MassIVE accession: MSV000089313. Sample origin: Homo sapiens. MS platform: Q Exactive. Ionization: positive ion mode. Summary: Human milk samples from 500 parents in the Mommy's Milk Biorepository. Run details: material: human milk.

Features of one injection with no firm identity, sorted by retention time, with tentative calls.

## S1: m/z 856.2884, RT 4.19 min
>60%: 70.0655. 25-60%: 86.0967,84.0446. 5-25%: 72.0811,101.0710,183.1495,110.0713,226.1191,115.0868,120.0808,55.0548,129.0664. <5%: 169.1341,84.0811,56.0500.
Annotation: Small ions: 129.0664 C5H9N2O2+, 120.0808 C8H10N+, 115.0868 C5H11N2O+, 110.0713 C5H8N3+, 101.0710 C4H9N2O+, 86.0967 C5H12N+, 84.0446 C4H6NO+, 72.0811 C4H10N+, 70.0655 C4H8N+, 55.0548 C4H7+. Possible markers: 86.0967 (leucine or isoleucine immonium), 84.0446 (glutamate or glutamine fragment), 70.0655 (proline immonium). No confident formula. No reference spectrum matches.

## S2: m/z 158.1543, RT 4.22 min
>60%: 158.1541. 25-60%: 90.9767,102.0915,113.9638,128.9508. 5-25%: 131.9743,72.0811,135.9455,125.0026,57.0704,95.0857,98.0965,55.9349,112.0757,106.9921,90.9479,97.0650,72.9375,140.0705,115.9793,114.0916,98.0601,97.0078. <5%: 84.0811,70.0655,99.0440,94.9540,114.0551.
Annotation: Likely formula C9H19NO ([M+H]+, ion C9H20NO+).

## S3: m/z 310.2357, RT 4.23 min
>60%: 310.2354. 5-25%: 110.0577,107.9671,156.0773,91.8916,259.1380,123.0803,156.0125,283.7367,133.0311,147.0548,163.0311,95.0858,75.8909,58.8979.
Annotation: Best ion formula, uncertain: C16H33NNaO3+. This scan alone may not settle the call.

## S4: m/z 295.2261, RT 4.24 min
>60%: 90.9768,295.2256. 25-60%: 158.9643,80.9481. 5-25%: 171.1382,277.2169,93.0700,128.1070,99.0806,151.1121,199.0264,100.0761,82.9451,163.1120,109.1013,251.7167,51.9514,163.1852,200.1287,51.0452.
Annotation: Composition C18H31O3+; not identified further. This scan alone may not settle the call.

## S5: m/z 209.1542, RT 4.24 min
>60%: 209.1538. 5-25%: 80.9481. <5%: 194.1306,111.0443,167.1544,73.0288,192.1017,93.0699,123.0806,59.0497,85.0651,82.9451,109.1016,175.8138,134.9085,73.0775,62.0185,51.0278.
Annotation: Best ion formula, uncertain: C13H21O2+. This scan alone may not settle the call.

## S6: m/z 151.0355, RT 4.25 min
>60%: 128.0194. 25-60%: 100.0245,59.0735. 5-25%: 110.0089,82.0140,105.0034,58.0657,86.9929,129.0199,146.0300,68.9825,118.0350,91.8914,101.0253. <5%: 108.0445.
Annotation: Likely magnesium adduct ion: MgC5H7N2O2+. This scan alone may not settle the call. Estimated probability 0.77.

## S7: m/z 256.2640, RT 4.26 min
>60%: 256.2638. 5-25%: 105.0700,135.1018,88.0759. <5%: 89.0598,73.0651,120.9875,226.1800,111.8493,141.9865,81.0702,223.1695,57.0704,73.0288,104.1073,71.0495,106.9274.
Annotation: Likely formula C16H33NO ([M+H]+, ion C16H34NO+).

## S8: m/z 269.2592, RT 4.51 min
>60%: 119.0856 [C9H11+]. 25-60%: 135.1016. 5-25%: 73.0400 [C2H5N2O+],269.2589 [precursor],80.9481,91.8920,69.0702 [C5H9+],97.1014 [C7H13+],73.0651 [C4H9O+],91.0543 [C7H7+],83.0859 [C6H11+],89.0597,226.2539 [C15H32N+],97.0649 [C6H9O+]. <5%: 109.1011 [C8H13+],71.0859 [C5H11+].
Annotation: Composition C16H33N2O+; not identified further. This scan alone may not settle the call. Estimated probability 0.93.

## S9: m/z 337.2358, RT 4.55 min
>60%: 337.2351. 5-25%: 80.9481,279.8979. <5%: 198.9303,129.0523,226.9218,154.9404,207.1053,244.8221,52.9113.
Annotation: Best ion formula, uncertain: C18H34NaO4+. This scan alone may not settle the call.

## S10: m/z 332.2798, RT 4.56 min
>60%: 135.1169 [C10H15+]. 25-60%: 191.1795,95.0856 [C7H11+],153.1274 [C10H17O+],109.1013 [C8H13+]. 5-25%: 121.1012 [C9H13+],107.0856 [C8H11+],83.0858 [C6H11+],136.1204,93.0700 [C7H9+],149.1327 [C11H17+],97.0649 [C6H9O+],69.0703 [C5H9+],209.1899,192.1829,59.0496 [C3H7O+],57.0704 [C4H9+],125.0961 [C8H13O+],119.0856 [C9H11+],81.0702 [C6H9+]. <5%: 55.0548 [C4H7+].
Annotation: Likely formula C18H34O4 ([M+NH4]+, ion C18H38NO4+). Estimated probability 0.88.
Chance of each structure for C18H34O4 [M+NH4]+: CC(C)CC(C)(C#CC(C)(CC(C)C)OCCO)OCCO (0.29); other (0.71)

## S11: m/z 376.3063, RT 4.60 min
>60%: 135.1170 [C10H15+],151.0967 [C6H15O4+]. 25-60%: 95.0857 [C7H11+],89.0598,107.0856 [C8H11+],121.1014 [C9H13+]. 5-25%: 191.1796 [C14H23+],109.1013 [C8H13+],153.1275 [C10H17O+],133.0860,83.0858 [C6H11+],93.0700 [C7H9+],149.1327 [C11H17+],136.1204,97.0649 [C6H9O+],209.1901,57.0704 [C4H9+],119.0856 [C9H11+],123.1169 [C9H15+],69.0703 [C5H9+],91.8919,59.0497 [C3H7O+],55.0548 [C4H7+],125.0962 [C8H13O+]. <5%: 90.9767,79.0545 [C6H7+].
Annotation: Likely formula C20H38O5 ([M+NH4]+, ion C20H42NO5+). Estimated probability 0.88.

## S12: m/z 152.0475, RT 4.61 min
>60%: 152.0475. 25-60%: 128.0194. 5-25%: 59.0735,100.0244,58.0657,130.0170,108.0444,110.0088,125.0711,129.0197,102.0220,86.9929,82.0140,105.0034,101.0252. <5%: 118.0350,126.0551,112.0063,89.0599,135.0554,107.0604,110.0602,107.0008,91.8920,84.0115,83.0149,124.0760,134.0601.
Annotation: Best ion formula, uncertain: C6H11KNO+. Another ion of the same compound would help confirm this.

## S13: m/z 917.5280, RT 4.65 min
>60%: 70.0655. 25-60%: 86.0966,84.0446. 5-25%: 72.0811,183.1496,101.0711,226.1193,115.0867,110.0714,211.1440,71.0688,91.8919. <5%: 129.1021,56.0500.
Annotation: Small ions: 115.0867 C5H11N2O+, 110.0714 C5H8N3+, 101.0711 C4H9N2O+, 86.0966 C5H12N+, 84.0446 C4H6NO+, 72.0811 C4H10N+, 70.0655 C4H8N+. Possible markers: 86.0966 (leucine or isoleucine immonium), 84.0446 (glutamate or glutamine fragment), 70.0655 (proline immonium). No confident formula. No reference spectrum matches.

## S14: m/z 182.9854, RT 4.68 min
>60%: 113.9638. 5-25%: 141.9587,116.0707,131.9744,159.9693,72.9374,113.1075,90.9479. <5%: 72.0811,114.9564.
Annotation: Reads as inorganic or metal-containing ion. Estimated probability 0.80.

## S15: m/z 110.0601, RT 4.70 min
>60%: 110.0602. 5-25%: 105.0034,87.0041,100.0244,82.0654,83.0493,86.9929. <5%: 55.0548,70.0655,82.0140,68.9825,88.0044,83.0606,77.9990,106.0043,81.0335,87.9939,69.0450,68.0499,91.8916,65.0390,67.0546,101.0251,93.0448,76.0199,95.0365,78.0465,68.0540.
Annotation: Best ion formula, uncertain: C6H8NO+. This scan alone may not settle the call.

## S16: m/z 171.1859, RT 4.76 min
>60%: 100.1122 [C6H14N+]. 5-25%: 89.0710,88.9527,126.0552,72.0447,101.1155,109.1012,171.1855 [precursor],72.0812 [C4H10N+],142.1465,83.0858 [C6H11+]. <5%: 127.0391,128.1432 [C8H18N+].
Annotation: Likely formula C10H22N2 ([M+H]+, ion C10H23N2+). This scan alone may not settle the call. Estimated probability 0.84.

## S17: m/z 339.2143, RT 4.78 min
>60%: 339.2145 [precursor]. 5-25%: 133.0650 [C9H9O+],171.1172 [C13H15+],90.9767. <5%: 80.9481,145.1012 [C11H13+],91.8905,93.0696 [C7H9+],82.9451,255.1687,147.1231,76.0469,238.1754,135.9424,60.0448.
Annotation: Best ion formula, uncertain: C17H32NaO5+.

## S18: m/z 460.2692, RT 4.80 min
>60%: 119.0857 [C9H11+]. 25-60%: 135.0805 [C9H11O+]. 5-25%: 133.0648 [C9H9O+],120.0891,107.0857 [C8H11+],111.0439 [C6H7O2+],69.0340 [C4H5O+],91.8926. <5%: 368.6984.
Annotation: Likely formula C26H34O6 ([M+NH4]+, ion C26H38NO6+). This scan alone may not settle the call. Estimated probability 0.76.

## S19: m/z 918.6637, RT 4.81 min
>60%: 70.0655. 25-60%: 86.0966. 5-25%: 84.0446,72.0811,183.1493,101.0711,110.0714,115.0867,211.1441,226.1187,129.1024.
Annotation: Small ions: 129.1024 C6H13N2O+, 115.0867 C5H11N2O+, 110.0714 C5H8N3+, 101.0711 C4H9N2O+, 86.0966 C5H12N+, 84.0446 C4H6NO+, 72.0811 C4H10N+, 70.0655 C4H8N+. Possible markers: 86.0966 (leucine or isoleucine immonium), 84.0446 (glutamate or glutamine fragment), 70.0655 (proline immonium). No confident formula. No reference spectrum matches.
